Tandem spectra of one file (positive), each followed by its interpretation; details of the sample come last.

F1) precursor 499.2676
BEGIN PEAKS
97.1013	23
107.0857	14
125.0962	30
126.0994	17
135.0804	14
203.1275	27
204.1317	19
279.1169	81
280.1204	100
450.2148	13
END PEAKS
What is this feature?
Small ions: 135.0804 C9H11O+, 125.0962 C8H13O+, 107.0857 C8H11+, 97.1013 C7H13+. No formula scored well. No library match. Retention time: 10.7 min.

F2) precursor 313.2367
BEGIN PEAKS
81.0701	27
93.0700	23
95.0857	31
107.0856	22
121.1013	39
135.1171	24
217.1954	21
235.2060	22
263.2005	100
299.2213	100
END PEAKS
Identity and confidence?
Ion C18H33O4+, likely [M+H]+ of C18H32O4; structure open. Retention time: 10.7 min.
Peaks: 299.2213 C17H31O4+ loss of CH2 | 263.2005 C17H27O2+ loss of CH6O2 | 235.2060 C16H27O+ loss of C2H6O3 | 217.1954 C16H25+ loss of C2H8O4 | 135.1171 C10H15+ | 121.1013 C9H13+ | 107.0856 C8H11+ | 95.0857 C7H11+ | 93.0700 C7H9+ | 81.0701 C6H9+

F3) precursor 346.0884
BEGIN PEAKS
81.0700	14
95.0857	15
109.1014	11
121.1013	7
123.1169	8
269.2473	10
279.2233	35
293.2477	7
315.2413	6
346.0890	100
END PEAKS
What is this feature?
Small ions: 123.1169 C9H15+, 121.1013 C9H13+, 109.1014 C8H13+, 95.0857 C7H11+, 81.0700 C6H9+. No formula scored well. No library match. Retention time: 10.8 min.

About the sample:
Source given for the study: environmental samples
Acquired on: Q-Exactive
Study design: Non-targeted LC-MS/MS of dissolved organic matter extracts from seawater at a pier. Runs appear to cover different sample volumes or extraction amounts (100, 500, 1000, 1L1g) with five replicates each plus blanks.
Preparation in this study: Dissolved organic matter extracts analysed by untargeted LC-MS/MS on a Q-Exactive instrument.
Method: Q-Exactive LC-MS/MS
Material: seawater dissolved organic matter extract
Study: DOM Scripps Pier - 02162016
Keywords: dissolved organic matter, metabolomics, non-targted LC-MS/MS
